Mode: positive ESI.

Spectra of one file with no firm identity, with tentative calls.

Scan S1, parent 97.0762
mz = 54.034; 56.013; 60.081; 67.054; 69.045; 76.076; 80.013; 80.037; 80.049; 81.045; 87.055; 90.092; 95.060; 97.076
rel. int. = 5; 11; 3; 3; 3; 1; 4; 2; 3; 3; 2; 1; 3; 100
C5H9N2+; most likely C5H8N2 as [M+H]+. No structure assigned.

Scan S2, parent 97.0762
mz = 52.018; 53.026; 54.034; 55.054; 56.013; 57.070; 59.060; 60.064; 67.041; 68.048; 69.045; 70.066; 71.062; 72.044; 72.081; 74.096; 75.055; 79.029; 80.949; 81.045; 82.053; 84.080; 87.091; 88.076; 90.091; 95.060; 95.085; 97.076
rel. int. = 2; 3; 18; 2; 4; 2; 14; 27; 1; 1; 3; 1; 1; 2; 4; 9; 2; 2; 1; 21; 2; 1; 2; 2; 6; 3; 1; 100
C5H9N2+; most likely C5H8N2 as [M+H]+. No structure assigned.
Peak assignments: 52.018 C3H2N+ (C2H7N lost); 54.034 C3H4N+ (C2H5N lost); 55.054 C4H7+ (CH2N2 lost); 57.070 C4H9+ (CN2 lost); 59.060 C2H7N2+ (C3H2 lost); 69.045 C3H5N2+ (C2H4 lost); 70.066 C4H8N+ (HCN lost); 81.045 C4H5N2+ (CH4 lost); 97.076 C5H9N2+ precursor
Candidates for C5H8N2 [M+H]+, with the chance of each: 3,5-Dimethylpyrazole, Cc1cc(C)[nH]n1 (33%); 1,2-Dimethylimidazole, Cc1nccn1C (5%); 5-ethyl-1H-imidazole, CCc1cnc[nH]1 (4%); not listed (58%)

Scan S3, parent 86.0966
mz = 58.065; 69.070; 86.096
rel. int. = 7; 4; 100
C5H12N+; most likely C5H11N as [M+H]+. No structure assigned.
Peak assignments: 58.065 C3H8N+ (C2H4 lost); 69.070 C5H9+ (NH3 lost); 86.096 C5H12N+ precursor
Candidates for C5H11N [M+H]+, with the chance of each: Piperidine, C1CCNCC1 (36%); not listed (64%)

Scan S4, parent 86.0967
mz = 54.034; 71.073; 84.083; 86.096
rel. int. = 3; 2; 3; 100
C5H12N+; most likely C5H11N as [M+H]+. No structure assigned.

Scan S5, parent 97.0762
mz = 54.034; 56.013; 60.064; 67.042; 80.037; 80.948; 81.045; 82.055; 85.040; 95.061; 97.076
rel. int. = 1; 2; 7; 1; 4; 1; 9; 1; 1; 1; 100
C5H9N2+; most likely C5H8N2 as [M+H]+. No structure assigned.

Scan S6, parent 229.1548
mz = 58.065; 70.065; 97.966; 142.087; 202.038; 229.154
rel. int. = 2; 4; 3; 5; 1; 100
C11H21N2O3+; most likely C11H20N2O3 as [M+H]+. No structure assigned.
Peak assignments: 58.065 C3H8N+; 70.065 C4H8N+; 142.087 C7H12NO2+ (C4H9NO lost); 229.154 C11H21N2O3+ precursor
Candidates for C11H20N2O3 [M+H]+, with the chance of each: CC(C)NC(=O)C1CCCN1C(=O)C(C)O (14%); not listed (86%)

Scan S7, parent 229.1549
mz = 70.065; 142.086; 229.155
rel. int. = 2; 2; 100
Ion formula probably C11H21N2O3+. Class: Carboxylic acids and derivatives.
Peak assignments: 70.065 C4H8N+; 142.086 C7H12NO2+ (C4H9NO lost); 229.155 C11H21N2O3+ precursor

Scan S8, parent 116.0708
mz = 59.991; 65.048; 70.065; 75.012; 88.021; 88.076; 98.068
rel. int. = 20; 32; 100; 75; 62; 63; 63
C5H10NO2+; most likely C5H9NO2 as [M+H]+. No structure assigned.

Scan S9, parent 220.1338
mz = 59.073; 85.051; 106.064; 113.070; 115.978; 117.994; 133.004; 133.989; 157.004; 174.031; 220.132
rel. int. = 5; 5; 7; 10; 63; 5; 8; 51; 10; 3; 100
Fragments with one fitting formula: 106.064 C7H8N+.

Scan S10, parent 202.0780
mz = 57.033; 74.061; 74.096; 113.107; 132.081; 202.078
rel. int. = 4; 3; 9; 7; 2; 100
No confident match or formula.

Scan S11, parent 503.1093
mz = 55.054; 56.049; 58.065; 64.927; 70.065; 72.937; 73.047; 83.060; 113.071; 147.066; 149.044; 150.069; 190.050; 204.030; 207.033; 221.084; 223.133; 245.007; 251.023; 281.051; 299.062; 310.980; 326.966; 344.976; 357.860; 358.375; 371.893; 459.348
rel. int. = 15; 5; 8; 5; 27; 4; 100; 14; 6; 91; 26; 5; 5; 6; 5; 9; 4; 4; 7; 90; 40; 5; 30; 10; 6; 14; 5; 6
Fragments with one fitting formula: 113.071 C5H9N2O+, 83.060 C4H7N2+, 70.065 C4H8N+, 58.065 C3H8N+, 56.049 C3H6N+, 55.054 C4H7+.

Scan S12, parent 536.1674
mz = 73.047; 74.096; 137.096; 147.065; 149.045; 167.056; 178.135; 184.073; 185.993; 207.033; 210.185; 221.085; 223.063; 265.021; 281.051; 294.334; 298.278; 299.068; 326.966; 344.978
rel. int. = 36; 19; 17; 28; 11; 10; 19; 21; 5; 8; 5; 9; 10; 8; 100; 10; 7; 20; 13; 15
Reads as siloxane background ion.

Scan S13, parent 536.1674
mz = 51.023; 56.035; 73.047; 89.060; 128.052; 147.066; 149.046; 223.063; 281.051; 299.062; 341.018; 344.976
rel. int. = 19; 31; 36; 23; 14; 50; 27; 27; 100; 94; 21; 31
Fragments with one fitting formula: 149.046 C6H5N4O+, 89.060 C4H9O2+, 51.023 C4H3+.

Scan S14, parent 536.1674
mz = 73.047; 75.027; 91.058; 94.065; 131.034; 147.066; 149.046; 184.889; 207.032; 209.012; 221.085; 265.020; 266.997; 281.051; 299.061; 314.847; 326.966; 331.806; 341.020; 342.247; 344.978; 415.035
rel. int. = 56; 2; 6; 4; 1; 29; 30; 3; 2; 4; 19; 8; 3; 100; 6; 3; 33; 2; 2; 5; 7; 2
Reads as siloxane background ion.

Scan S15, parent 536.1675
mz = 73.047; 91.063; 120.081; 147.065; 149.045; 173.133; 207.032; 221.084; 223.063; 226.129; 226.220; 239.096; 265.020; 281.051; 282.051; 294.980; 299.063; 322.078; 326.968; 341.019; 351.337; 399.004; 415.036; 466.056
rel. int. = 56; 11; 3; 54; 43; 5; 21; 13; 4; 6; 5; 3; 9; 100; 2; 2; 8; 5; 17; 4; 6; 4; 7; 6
Reads as siloxane background ion.

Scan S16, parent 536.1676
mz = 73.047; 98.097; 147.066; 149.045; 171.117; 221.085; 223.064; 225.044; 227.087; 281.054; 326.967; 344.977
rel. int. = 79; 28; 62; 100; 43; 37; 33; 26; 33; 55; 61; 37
Reads as siloxane background ion.

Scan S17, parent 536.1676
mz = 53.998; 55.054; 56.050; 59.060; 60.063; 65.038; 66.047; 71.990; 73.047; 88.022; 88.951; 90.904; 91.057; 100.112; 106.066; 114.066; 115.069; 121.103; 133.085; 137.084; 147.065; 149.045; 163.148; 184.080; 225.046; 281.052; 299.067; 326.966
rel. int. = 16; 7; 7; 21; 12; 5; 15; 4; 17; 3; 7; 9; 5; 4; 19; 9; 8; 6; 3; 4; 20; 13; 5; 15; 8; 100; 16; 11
Fragments with one fitting formula: 163.148 C12H19+, 114.066 C4H8N3O+, 65.038 C5H5+, 59.060 C2H7N2+, 55.054 C4H7+.

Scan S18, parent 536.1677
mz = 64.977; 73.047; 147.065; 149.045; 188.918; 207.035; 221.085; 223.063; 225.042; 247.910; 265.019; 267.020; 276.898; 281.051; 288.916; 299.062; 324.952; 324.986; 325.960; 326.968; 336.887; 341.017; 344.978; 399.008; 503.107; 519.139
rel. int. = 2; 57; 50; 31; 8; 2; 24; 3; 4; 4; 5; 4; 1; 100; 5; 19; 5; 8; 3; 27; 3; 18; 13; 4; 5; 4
Fragments with one fitting formula: 149.045 C5H9O5+, 147.065 C6H11O4+.

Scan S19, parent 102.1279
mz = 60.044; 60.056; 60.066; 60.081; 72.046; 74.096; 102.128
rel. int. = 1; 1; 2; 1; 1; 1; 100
C6H16N+; most likely C6H15N as [M+H]+. No structure assigned.
